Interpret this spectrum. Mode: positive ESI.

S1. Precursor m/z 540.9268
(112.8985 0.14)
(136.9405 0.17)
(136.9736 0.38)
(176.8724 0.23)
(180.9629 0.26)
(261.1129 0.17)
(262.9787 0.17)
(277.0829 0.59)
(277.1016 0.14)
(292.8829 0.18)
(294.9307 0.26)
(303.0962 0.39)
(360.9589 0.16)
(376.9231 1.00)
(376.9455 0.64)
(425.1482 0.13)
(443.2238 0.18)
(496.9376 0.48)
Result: Likely inorganic or metal-containing ion. Confidence 0.65. Retention time: 0.5 min.

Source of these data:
Sample origin: Mus musculus
Treatment: control diet
Strain: C57BL/6
Time: 16 weeks of age
Material: sciatic nerve
Project: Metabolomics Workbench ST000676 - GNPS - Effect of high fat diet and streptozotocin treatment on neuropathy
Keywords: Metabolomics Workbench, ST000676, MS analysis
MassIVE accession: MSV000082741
